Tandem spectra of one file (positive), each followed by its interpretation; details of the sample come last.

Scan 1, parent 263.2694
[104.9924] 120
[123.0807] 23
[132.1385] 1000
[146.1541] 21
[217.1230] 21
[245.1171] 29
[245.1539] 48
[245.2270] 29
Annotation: Ion formula probably C14H35N2O2+. Estimated probability 0.74. It comes off at 848 s.
Peaks:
132.1385: C7H18NO+ (loss of C7H17NO)

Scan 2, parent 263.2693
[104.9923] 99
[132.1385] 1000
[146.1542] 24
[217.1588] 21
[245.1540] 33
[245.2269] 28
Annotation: Ion formula probably C14H35N2O2+. Estimated probability 0.74. It comes off at 886 s.
Peaks:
132.1385: C7H18NO+ (loss of C7H17NO)

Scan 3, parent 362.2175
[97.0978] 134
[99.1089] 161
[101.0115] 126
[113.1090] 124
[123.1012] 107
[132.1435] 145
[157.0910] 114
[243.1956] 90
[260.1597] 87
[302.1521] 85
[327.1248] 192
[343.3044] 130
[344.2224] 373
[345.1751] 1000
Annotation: Composition C17H32NO7+; not identified further. This scan alone may not settle the call. It comes off at 901 s.

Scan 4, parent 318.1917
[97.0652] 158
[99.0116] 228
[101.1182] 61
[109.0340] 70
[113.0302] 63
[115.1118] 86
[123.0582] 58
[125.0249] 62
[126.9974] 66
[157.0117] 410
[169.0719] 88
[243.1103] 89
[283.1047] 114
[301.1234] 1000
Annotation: Composition C15H28NO6+; not identified further. This scan alone may not settle the call. Much of the strong signal is not assigned to this ion. It comes off at 937 s.

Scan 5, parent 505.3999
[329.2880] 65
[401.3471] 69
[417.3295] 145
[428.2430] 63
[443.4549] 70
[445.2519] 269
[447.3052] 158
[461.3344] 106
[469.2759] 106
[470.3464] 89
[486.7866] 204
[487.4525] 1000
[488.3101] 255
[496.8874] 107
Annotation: Ion formula probably C30H53N2O4+. This scan alone may not settle the call. Much of the strong signal is not assigned to this ion. It comes off at 943 s.

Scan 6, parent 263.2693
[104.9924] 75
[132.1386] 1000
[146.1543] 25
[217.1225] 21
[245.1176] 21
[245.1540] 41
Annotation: Ion formula probably C14H35N2O2+. Estimated probability 0.74. It comes off at 932 s.
Peaks:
132.1386: C7H18NO+ (loss of C7H17NO)

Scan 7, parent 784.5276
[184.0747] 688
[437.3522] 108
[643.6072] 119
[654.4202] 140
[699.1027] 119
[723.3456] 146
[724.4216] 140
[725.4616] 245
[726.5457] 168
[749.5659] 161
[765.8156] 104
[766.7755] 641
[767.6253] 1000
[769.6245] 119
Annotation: Ion formula probably C46H75NO7P+. Much of the strong signal is not assigned to this ion. It comes off at 873 s.

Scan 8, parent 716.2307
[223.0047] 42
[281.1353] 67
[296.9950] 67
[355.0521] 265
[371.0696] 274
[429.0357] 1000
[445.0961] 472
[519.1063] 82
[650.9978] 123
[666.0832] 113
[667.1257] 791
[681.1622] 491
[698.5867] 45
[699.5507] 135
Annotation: Likely siloxane background ion. This scan alone may not settle the call. Estimated probability 0.93. It comes off at 911 s.

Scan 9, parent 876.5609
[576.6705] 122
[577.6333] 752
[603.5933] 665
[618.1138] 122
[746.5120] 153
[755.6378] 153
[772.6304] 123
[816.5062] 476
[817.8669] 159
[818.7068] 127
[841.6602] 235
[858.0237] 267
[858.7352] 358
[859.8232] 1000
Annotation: Ion formula probably C45H83NO13P+. It comes off at 907 s.

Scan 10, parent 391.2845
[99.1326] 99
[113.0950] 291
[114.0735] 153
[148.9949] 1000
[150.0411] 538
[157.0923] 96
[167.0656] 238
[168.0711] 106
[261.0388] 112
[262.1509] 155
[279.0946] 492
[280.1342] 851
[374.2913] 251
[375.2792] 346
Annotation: Ion formula probably C24H39O4+. Much of the strong signal is not assigned to this ion. It comes off at 894 s.

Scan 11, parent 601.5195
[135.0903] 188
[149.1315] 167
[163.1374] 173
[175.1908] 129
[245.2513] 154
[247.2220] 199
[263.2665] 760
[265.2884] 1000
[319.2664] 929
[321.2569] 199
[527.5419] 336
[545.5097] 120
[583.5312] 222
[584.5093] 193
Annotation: Ion formula probably C39H69O4+. It comes off at 931 s.

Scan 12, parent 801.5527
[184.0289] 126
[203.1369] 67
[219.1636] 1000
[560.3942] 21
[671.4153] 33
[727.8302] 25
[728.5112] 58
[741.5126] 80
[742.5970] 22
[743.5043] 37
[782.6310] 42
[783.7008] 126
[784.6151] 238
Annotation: Ion formula probably C48H73N4O6+. This scan alone may not settle the call. It comes off at 885 s.

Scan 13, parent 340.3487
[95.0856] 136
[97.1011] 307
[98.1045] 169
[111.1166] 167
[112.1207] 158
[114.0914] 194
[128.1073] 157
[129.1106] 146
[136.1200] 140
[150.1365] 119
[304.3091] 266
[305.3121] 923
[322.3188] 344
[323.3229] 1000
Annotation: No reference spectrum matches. No formula scored well. Neutral losses: NH3 to 323.3229, H2O + NH3 to 305.3121. Small ions: 128.1073 C7H14NO+, 114.0914 C6H12NO+, 111.1166 C8H15+, 97.1011 C7H13+, 95.0856 C7H11+. It comes off at 839 s.

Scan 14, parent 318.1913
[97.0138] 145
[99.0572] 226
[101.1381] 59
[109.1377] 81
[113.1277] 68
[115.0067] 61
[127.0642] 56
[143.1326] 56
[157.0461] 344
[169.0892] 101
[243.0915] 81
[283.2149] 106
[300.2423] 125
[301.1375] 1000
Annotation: Composition C15H28NO6+; not identified further. This scan alone may not settle the call. Much of the strong signal is not assigned to this ion. It comes off at 892 s.

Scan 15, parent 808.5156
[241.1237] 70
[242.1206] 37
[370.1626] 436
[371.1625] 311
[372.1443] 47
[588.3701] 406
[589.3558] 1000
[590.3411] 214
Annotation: Ion formula probably C48H69N3NaO6+. What was isolated is the M+2 isotope of that ion. Estimated probability 0.62. It comes off at 876 s.

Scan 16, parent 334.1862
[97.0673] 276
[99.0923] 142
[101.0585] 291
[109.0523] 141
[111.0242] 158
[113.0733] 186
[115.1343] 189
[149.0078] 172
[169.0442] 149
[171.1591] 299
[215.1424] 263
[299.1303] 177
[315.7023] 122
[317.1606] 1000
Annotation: Ion formula probably C15H28NO7+. It comes off at 852 s.

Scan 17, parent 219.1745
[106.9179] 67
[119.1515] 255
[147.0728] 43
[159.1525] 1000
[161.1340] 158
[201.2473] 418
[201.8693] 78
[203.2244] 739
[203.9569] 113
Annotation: Ion formula probably C15H23O+. This scan alone may not settle the call. Much of the strong signal is not assigned to this ion. It comes off at 877 s.

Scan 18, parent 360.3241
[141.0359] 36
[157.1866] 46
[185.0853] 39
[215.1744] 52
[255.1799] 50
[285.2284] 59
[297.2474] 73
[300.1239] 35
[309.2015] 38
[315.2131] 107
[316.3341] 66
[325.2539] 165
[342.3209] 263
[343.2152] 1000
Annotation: Composition C22H43NNaO+; not identified further. Another ion of the same compound would help confirm this. Much of the strong signal is not assigned to this ion. It comes off at 841 s.

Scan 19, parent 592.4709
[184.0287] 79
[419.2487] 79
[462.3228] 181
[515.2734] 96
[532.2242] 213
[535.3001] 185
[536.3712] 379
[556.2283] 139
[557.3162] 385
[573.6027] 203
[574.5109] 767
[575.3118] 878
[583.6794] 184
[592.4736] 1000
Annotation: Composition C32H67NO6P+; not identified further. This scan alone may not settle the call. It comes off at 883 s.

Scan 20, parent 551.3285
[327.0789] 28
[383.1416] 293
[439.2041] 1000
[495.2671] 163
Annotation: Tentatively bis(2,4-ditert-butylphenyl) phenyl phosphate, CC(C)(C)c1ccc(OP(=O)(Oc2ccccc2)Oc2ccc(C(C)(C)C)cc2C(C)(C)C)c(C(C)(C)C)c1 (C34H47O4P, [M+H]+). Estimated probability 0.55. It comes off at 911 s.
Peaks:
495.2671: C30H40O4P+ (loss of C4H8)
439.2041: C26H32O4P+ (loss of C8H16)
383.1416: C22H24O4P+ (loss of C12H24)
Candidates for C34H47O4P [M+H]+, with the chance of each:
55% bis(2,4-ditert-butylphenyl) phenyl phosphate, CC(C)(C)c1ccc(OP(=O)(Oc2ccccc2)Oc2ccc(C(C)(C)C)cc2C(C)(C)C)c(C(C)(C)C)c1
45% something else

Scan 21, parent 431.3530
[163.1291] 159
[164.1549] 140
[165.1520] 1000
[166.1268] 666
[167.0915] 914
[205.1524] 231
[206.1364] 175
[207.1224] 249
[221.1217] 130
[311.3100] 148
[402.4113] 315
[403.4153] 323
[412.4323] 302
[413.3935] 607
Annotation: Ion formula probably C28H47O3+. This scan alone may not settle the call. Much of the strong signal is not assigned to this ion. It comes off at 954 s.

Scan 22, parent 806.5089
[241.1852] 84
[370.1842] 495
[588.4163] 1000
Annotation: C48H69N3NaO6+; most likely C48H69N3O6 as [M+Na]+. No structure assigned. This scan alone may not settle the call. Estimated probability 0.75. It comes off at 868 s.
Candidates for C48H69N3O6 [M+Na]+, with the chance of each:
30% Irganox 3114, CC(C)(C)c1cc(Cn2c(=O)n(Cc3cc(C(C)(C)C)c(O)c(C(C)(C)C)c3)c(=O)n(Cc3cc(C(C)(C)C)c(O)c(C(C)(C)C)c3)c2=O)cc(C(C)(C)C)c1O
70% something else

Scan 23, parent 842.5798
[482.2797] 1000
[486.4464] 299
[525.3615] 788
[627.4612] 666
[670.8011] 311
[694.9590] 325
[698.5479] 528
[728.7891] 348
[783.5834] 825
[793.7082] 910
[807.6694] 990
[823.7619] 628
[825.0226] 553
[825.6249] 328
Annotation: Ion formula probably C50H76N5O6+. Another ion of the same compound would help confirm this. It comes off at 874 s.

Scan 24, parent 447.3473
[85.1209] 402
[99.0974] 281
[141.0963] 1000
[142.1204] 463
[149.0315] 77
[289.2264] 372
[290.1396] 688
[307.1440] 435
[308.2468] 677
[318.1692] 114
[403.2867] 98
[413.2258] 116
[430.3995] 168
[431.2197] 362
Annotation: Ion formula probably C28H47O4+. Much of the strong signal is not assigned to this ion. It comes off at 910 s.

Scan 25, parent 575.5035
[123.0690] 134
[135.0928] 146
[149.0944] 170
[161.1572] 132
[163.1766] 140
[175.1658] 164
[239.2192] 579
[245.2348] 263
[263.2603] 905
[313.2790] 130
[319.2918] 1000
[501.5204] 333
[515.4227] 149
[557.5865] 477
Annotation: Composition C37H67O4+; not identified further. This scan alone may not settle the call. It comes off at 904 s.

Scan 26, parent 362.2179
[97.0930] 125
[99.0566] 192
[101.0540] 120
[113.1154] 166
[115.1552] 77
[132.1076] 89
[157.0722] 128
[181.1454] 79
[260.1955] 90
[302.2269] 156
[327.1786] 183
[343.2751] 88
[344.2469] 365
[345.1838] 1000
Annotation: Composition C17H32NO7+; not identified further. This scan alone may not settle the call. Much of the strong signal is not assigned to this ion. It comes off at 848 s.

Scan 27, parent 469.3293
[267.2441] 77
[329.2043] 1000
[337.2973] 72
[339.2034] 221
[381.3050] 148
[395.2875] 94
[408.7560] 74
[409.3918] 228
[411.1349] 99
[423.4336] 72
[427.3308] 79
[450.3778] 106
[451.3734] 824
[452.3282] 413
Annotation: Ion formula probably C28H46NaO4+. Another ion of the same compound would help confirm this. It comes off at 908 s.

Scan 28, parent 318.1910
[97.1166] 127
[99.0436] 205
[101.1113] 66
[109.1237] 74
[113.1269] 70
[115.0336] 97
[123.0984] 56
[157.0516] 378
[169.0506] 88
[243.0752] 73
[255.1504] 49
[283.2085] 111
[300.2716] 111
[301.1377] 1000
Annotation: Composition C15H28NO6+; not identified further. This scan alone may not settle the call. Much of the strong signal is not assigned to this ion. It comes off at 861 s.

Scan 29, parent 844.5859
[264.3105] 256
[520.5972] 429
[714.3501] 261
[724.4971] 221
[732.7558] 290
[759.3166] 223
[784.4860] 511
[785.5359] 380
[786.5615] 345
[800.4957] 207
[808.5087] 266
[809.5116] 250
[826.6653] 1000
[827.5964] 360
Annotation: Ion formula probably C49H83NO8P+. This scan alone may not settle the call. It comes off at 879 s.

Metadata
MS platform: LTQ Velos ETD
Study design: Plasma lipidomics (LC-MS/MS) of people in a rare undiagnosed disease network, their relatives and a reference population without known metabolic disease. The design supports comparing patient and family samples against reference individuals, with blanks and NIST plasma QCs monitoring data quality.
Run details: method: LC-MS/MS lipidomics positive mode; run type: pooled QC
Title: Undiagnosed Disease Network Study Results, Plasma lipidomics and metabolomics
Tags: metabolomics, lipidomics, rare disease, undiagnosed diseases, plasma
